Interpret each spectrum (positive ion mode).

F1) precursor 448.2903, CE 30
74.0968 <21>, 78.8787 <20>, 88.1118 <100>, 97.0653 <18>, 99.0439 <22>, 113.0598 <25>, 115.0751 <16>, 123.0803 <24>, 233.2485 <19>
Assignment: Ion formula probably C22H42NO8+. (p = 0.51). Elutes at 29.8 min.
Annotated peaks: 74.0968 C4H12N+; 88.1118 C5H14N+; 97.0653 C6H9O+; 99.0439 C5H7O2+; 113.0598 C6H9O2+; 115.0751 C6H11O2+; 123.0803 C8H11O+

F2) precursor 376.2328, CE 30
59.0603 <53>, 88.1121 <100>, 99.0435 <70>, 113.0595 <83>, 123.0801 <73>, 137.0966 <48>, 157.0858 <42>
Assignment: Ion formula probably C18H34NO7+. (p = 0.67). Elutes at 29.8 min.
Annotated peaks: 88.1121 C5H14N+; 99.0435 C5H7O2+; 113.0595 C6H9O2+; 123.0801 C8H11O+; 137.0966 C9H13O+; 157.0858 C8H13O3+

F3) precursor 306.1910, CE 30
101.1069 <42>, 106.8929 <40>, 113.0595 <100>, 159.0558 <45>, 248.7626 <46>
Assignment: Composition C14H28NO6+; not identified further. A better scan would help confirm this. Some main peaks are unassigned, so the spectrum may be mixed. Elutes at 29.8 min.

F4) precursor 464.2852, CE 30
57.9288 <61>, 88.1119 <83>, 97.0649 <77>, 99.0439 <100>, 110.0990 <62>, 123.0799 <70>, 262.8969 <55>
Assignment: Ion formula probably C22H42NO9+. Another ion of the same compound would help confirm this. (p = 0.69). Elutes at 29.8 min.
Annotated peaks: 88.1119 C5H14N+; 97.0649 C6H9O+; 99.0439 C5H7O2+; 123.0799 C8H11O+

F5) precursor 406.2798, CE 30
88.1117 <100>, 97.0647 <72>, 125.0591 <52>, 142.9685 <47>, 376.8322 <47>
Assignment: Ion formula probably C20H40NO7+. A better scan would help confirm this. (p = 0.80) The spectrum may be mixed. Elutes at 29.8 min.
Annotated peaks: 88.1117 C5H14N+; 97.0647 C6H9O+; 125.0591 C7H9O2+

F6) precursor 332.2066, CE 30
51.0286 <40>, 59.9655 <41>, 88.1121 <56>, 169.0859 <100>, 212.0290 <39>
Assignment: Composition C16H30NO6+; not identified further. A better scan would help confirm this. (p = 0.92). Elutes at 29.8 min.
Annotated peaks: 88.1121 C5H14N+; 169.0859 C9H13O3+

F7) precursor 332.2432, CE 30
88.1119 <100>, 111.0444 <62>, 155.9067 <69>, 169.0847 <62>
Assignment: Ion formula probably C17H34NO5+. A better scan would help confirm this. (p = 0.87) The spectrum may be mixed. Elutes at 29.8 min.
Annotated peaks: 88.1119 C5H14N+; 111.0444 C6H7O2+; 169.0847 C9H13O3+

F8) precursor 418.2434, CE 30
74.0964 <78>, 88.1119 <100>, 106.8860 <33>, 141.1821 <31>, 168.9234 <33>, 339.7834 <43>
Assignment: Ion formula probably C20H36NO8+. A better scan would help confirm this. (p = 0.83) The spectrum may be mixed. Elutes at 29.8 min.
Annotated peaks: 74.0964 C4H12N+; 88.1119 C5H14N+

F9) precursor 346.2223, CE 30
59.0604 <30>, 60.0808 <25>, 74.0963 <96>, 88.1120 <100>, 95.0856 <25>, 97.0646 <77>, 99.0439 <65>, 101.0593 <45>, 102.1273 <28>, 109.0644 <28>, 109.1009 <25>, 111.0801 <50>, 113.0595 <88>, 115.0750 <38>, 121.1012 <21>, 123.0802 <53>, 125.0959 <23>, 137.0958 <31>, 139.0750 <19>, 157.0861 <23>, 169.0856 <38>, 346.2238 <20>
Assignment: Ion formula probably C17H32NO6+. A better scan would help confirm this. (p = 0.78). Elutes at 29.8 min.
Annotated peaks: 60.0808 C3H10N+; 74.0963 C4H12N+; 88.1120 C5H14N+; 95.0856 C7H11+; 97.0646 C6H9O+; 99.0439 C5H7O2+; 101.0593 C5H9O2+; 102.1273 C6H16N+; 109.0644 C7H9O+; 109.1009 C8H13+; 111.0801 C7H11O+; 113.0595 C6H9O2+; 115.0750 C6H11O2+; 121.1012 C9H13+; 123.0802 C8H11O+; 125.0959 C8H13O+; 137.0958 C9H13O+; 139.0750 C8H11O2+; 157.0861 C8H13O3+; 169.0856 C9H13O3+; 346.2238 precursor

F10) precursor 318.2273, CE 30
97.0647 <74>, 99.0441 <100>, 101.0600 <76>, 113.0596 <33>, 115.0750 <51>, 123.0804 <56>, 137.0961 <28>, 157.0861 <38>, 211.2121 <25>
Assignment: Ion formula probably C16H32NO5+. (p = 0.83) The spectrum may be mixed. Elutes at 29.8 min.
Annotated peaks: 97.0647 C6H9O+; 99.0441 C5H7O2+; 101.0600 C5H9O2+; 113.0596 C6H9O2+; 115.0750 C6H11O2+; 123.0804 C8H11O+; 137.0961 C9H13O+; 157.0861 C8H13O3+

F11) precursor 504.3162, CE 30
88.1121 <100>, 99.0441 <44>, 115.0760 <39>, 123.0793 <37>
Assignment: Ion formula probably C25H46NO9+. (p = 0.64) The spectrum may be mixed. Elutes at 29.8 min.
Chance of each structure for C25H45NO9 [M+H]+: 50% Pederin, C=C1CC(OC)(C(O)C(=O)NC(OC)C2CC(O)C(C)(C)C(CC(COC)OC)O2)OC(C)C1C; 50% none of these
Annotated peaks: 88.1121 C5H14N+; 99.0441 C5H7O2+; 115.0760 C6H11O2+; 123.0793 C8H11O+

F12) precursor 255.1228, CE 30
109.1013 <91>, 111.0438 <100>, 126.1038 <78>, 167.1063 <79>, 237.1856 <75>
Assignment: Ion formula probably C13H19O5+. A better scan would help confirm this. (p = 0.69) The spectrum may be mixed. Elutes at 29.8 min.
Annotated peaks: 109.1013 C8H13+; 111.0438 C6H7O2+; 167.1063 C10H15O2+ (C3H4O3 lost)

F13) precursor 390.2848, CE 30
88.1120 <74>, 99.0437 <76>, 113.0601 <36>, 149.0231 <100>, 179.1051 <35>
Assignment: Ion formula probably C20H40NO6+. A better scan would help confirm this. (p = 0.83) The spectrum may be mixed. Elutes at 29.7 min.
Annotated peaks: 88.1120 C5H14N+; 99.0437 C5H7O2+; 113.0601 C6H9O2+; 149.0231 C8H5O3+

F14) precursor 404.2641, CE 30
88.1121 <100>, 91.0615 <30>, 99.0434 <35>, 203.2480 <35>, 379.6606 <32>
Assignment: Ion formula probably C20H38NO7+. (p = 0.51). Elutes at 29.8 min.
Annotated peaks: 88.1121 C5H14N+; 99.0434 C5H7O2+

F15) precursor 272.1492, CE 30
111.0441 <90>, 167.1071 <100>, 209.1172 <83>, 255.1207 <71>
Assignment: Ion formula probably C13H22NO5+. (p = 0.83) The spectrum may be mixed. Elutes at 29.8 min.
Annotated peaks: 111.0441 C6H7O2+; 167.1071 C10H15O2+; 209.1172 C12H17O3+ (CH5NO2 lost)

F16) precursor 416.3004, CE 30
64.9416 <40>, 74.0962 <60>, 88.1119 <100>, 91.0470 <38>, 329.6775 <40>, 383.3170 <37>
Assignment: Ion formula probably C22H42NO6+. A better scan would help confirm this. (p = 0.71) The spectrum may be mixed. Elutes at 29.7 min.
Annotated peaks: 74.0962 C4H12N+; 88.1119 C5H14N+

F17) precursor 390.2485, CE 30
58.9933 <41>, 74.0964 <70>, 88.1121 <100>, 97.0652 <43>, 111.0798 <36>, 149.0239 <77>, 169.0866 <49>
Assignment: Ion formula probably C19H36NO7+. (p = 0.69). Elutes at 29.8 min.
Annotated peaks: 74.0964 C4H12N+; 88.1121 C5H14N+; 97.0652 C6H9O+; 111.0798 C7H11O+; 149.0239 C8H5O3+; 169.0866 C9H13O3+

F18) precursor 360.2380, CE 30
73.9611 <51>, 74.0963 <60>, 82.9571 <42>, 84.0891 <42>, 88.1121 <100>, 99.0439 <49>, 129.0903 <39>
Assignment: Ion formula probably C18H34NO6+. (p = 0.65). Elutes at 29.8 min.
Annotated peaks: 74.0963 C4H12N+; 88.1121 C5H14N+; 99.0439 C5H7O2+; 129.0903 C7H13O2+

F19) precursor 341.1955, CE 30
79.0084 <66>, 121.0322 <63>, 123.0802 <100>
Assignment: Ion formula probably C18H29O6+. A better scan would help confirm this. The spectrum may be mixed. Elutes at 29.8 min.

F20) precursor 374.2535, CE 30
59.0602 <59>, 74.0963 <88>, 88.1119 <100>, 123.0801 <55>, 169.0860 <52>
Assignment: Ion formula probably C19H36NO6+. A better scan would help confirm this. (p = 0.88) The spectrum may be mixed. Elutes at 29.8 min.
Annotated peaks: 74.0963 C4H12N+; 88.1119 C5H14N+; 123.0801 C8H11O+; 169.0860 C9H13O3+

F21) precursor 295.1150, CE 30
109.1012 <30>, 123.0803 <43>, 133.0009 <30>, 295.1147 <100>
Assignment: Likely formula C13H20O6 ([M+Na]+, ion C13H20NaO6+). Another ion of the same compound would help confirm this. (p = 0.83) The spectrum may be mixed. Elutes at 29.7 min.
Annotated peaks: 109.1012 C8H13+; 123.0803 C8H11O+; 295.1147 precursor

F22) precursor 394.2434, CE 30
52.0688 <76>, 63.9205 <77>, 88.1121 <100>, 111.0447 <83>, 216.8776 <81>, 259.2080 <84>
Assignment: Ion formula probably C18H36NO8+. Another ion of the same compound would help confirm this. Some main peaks are unassigned, so the spectrum may be mixed. Elutes at 29.8 min.

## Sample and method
Organism or sample type: Caenorhabditis elegans
Mass spectrometer: Thermo Orbitrap ID-X Tribrid
Sample metadata: time: day 1 adult; genotype: osm-8(dr170) mutant; material: whole worms (day 1 adults); medium: NGM plates with OP50, 51 mM NaCl; method: positive mode lipidomics, C18; chromatography: Reversed phase; Thermo Accucore Vanquish C18+ UHPLC (100 x 2.1mm, 1.5um)
Dataset: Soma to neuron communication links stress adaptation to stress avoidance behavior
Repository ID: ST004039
